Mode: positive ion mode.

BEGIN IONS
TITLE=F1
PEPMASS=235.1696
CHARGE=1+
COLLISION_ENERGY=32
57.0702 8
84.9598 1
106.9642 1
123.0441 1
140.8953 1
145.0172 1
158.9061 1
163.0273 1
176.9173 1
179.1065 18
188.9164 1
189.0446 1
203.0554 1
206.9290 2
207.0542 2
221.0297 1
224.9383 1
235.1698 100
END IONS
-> C15H23O2+; most likely C15H22O2 as [M+H]+. No structure assigned. A better scan would help confirm this. Estimated probability 0.73. Observed at 14.0 min.
Peaks: 235.1698: C15H23O2+ (precursor); 179.1065: C11H15O2+ loss of C4H8; 123.0441: C7H7O2+; 57.0702: C4H9+

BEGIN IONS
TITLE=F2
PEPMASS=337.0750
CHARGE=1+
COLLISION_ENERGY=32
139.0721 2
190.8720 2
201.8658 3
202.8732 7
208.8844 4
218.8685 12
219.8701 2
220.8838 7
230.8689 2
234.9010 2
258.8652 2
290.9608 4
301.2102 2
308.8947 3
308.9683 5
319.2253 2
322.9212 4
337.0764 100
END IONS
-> Probably not a sample metabolite as such: iron adduct ion, Fe2C9H27N3O3+. Estimated probability 0.53. The spectrum may be mixed. Observed at 14.0 min.

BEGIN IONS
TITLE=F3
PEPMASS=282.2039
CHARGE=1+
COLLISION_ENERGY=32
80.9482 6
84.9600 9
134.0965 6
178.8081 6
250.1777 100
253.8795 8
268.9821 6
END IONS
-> Neutral losses: CH4O to 250.1777. The spectrum may be mixed. Observed at 14.0 min.

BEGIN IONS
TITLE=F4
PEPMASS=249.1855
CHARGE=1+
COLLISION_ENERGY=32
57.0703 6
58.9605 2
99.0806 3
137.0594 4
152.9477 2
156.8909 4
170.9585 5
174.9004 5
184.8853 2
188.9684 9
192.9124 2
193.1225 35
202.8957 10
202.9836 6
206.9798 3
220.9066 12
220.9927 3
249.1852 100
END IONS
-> Likely 3',5'-Bis(tert-butyl)-4'-hydroxyacetophenone, CC(=O)c1cc(C(C)(C)C)c(O)c(C(C)(C)C)c1 (C16H24O2, [M+H]+). The spectrum may be mixed. Observed at 14.0 min.

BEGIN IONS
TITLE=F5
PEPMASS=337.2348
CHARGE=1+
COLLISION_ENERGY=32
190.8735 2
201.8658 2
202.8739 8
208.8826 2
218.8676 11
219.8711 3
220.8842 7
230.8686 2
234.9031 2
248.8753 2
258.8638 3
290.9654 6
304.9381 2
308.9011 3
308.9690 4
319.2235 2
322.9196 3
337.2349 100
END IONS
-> Best ion formula, uncertain: C18H34NaO4+. This ion alone may not settle the call. The spectrum may be mixed. Observed at 14.0 min.

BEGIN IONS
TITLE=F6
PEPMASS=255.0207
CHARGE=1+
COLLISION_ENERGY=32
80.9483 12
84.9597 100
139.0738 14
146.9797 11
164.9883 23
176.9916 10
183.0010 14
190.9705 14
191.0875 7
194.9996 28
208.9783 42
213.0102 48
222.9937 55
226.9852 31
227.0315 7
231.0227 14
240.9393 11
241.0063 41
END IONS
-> Probably not a sample metabolite as such: calcium adduct ion, CaC6H15O6S+. Estimated probability 0.57. The spectrum may be mixed. Observed at 14.0 min.

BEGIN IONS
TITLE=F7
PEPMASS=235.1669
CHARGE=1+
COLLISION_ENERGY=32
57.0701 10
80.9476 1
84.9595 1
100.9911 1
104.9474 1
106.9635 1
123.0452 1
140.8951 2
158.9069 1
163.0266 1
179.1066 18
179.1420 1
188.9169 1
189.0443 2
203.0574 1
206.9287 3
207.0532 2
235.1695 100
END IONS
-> C15H23O2+; most likely C15H22O2 as [M+H]+. No structure assigned. Estimated probability 0.78. Observed at 14.0 min.
Peaks: 235.1695: C15H23O2+ (precursor); 179.1066: C11H15O2+ loss of C4H8; 57.0701: C4H9+

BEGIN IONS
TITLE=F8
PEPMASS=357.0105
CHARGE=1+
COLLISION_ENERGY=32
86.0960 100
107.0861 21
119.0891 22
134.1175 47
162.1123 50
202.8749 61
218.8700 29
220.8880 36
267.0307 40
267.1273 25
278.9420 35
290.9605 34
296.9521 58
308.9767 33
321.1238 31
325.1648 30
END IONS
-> Likely inorganic or metal-containing ion. Estimated probability 0.80. Observed at 14.0 min.

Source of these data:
Acquired on: Thermo Q Exactive HF-X Orbitrap
Run type: pooled QC
This injection: chromatography: Reversed phase; Acquity UPLC HSS T3 C18 (100 x 2.1mm, 1.8um); material: Seminal plasma
Study: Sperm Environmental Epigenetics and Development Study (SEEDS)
